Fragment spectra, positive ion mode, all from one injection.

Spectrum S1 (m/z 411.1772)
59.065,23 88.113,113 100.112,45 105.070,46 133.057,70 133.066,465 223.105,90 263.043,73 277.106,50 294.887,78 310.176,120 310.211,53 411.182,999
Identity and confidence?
By mass alone: 105.070 C8H9+, 100.112 C6H14N+. Observed at 164 s.

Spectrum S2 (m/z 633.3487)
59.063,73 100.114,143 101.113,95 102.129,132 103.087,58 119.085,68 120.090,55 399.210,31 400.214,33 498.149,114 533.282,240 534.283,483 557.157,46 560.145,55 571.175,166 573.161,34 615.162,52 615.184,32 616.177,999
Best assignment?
By mass alone: 119.085 C9H11+, 103.087 C4H11N2O+. Observed at 166 s.

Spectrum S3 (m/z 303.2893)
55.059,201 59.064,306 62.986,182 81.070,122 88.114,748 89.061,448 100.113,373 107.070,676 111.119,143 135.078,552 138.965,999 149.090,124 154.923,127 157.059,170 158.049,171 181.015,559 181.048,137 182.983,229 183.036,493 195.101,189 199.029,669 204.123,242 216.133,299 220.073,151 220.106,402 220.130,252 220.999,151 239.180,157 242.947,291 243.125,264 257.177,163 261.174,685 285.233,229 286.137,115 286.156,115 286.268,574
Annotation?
Ion formula probably C18H39O3+. Another ion of the same compound would help confirm this. Observed at 167 s.

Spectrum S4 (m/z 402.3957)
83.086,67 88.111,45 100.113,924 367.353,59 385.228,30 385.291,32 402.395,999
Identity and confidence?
Ion formula probably C24H52NO3+. This scan alone may not settle the call. Observed at 168 s.
Ranked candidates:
  24-hydroxytetracosanoate, O=C(O)CCCCCCCCCCCCCCCCCCCCCCCO as [M+NH4]+ (11%)
  CC(C)CN(C)COC(C)CC(OC(C)(C)CCOC(C)C(C)C)C(C)(C)C as [M+H]+ (11%)
  5-hydroxytetracosanoic acid, CCCCCCCCCCCCCCCCCCCC(O)CCCC(=O)O as [M+NH4]+ (5%)
  hydroxytetracosanoate, CCCCCCCCCCCCCCCCCCCCCCC(O)C(=O)O as [M+NH4]+ (3%)
  not listed (70%)
Fragment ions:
  m/z 83.086 C6H11+
  m/z 100.113 C6H14N+
  m/z 402.395 C24H52NO3+ (precursor)

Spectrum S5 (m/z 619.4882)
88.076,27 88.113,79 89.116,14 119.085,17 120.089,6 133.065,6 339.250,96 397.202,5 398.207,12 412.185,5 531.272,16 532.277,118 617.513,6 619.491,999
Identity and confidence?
By mass alone: 119.085 C9H11+, 88.113 C5H14N+, 88.076 C4H10NO+. Observed at 170 s.

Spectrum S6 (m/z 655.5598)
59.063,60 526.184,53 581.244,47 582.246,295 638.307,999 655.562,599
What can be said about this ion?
Ion formula probably C38H75N2O6+. Another ion of the same compound would help confirm this. Some main peaks are unassigned, so the spectrum may be mixed. Observed at 171 s.

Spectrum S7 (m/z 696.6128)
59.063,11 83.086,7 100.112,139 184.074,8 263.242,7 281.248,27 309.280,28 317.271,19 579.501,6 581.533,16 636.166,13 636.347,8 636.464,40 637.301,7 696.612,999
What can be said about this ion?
Ranked ion formulas (unconfirmed): C42H82NO6+ (64% of fragment height). Assuming C42H82NO6+: assigned ions: 581.533 C40H69O2+, 579.501 C36H67O5+, 309.280 C20H37O2+, 281.248 C18H33O2+, 83.086 C6H11+. Observed at 171 s.

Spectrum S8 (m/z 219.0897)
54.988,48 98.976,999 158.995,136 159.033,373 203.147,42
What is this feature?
Likely metal adduct ion. Observed at 172 s.

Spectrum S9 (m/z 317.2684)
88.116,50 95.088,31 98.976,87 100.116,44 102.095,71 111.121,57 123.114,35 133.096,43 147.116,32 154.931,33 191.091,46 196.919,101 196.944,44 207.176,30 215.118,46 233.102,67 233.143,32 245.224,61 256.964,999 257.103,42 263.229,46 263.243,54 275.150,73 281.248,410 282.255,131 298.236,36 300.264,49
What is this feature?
Likely formula C18H36O4 ([M+H]+, ion C18H37O4+). Observed at 172 s.

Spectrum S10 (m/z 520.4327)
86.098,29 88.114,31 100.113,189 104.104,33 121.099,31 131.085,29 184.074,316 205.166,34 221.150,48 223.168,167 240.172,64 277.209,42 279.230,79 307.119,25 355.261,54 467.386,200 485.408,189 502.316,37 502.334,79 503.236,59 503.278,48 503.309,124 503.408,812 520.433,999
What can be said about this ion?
Neutral losses: NH3 to 503.408. By mass alone: 100.113 C6H14N+. Observed at 173 s.

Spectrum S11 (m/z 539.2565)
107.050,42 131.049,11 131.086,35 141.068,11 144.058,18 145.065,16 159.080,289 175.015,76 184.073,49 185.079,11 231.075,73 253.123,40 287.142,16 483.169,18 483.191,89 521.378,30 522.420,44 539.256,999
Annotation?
By mass alone: 131.086 C10H11+, 107.050 C7H7O+. Observed at 173 s.

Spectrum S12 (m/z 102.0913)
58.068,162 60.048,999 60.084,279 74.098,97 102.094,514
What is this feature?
Ion formula probably C5H12NO+. Observed at 174 s.

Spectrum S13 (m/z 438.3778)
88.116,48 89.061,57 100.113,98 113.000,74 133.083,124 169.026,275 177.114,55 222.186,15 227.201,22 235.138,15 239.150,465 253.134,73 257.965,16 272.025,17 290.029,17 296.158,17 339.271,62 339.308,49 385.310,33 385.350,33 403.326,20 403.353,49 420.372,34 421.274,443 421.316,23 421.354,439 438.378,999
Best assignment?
Ion formula probably C23H52NO6+. Observed at 175 s.

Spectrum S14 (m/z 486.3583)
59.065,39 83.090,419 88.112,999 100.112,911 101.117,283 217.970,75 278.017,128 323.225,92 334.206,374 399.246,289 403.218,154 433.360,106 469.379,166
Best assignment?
By mass alone: 100.112 C6H14N+, 88.112 C5H14N+. Observed at 175 s.

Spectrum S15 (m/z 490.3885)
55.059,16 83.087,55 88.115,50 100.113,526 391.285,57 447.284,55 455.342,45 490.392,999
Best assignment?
Ion formula probably C30H52NO4+. This scan alone may not settle the call. Observed at 175 s.
Fragment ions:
  m/z 100.113 C6H14N+
  m/z 391.285 C24H39O4+ (loss of C6H13N)
  m/z 490.392 C30H52NO4+ (precursor)

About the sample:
Species: Homo sapiens
This injection: material: plasma; treatment: peak exercise; method: reversed-phase LC-MS, positive mode, QTOF; clinical group: scleroderma, low risk of PAH
Project: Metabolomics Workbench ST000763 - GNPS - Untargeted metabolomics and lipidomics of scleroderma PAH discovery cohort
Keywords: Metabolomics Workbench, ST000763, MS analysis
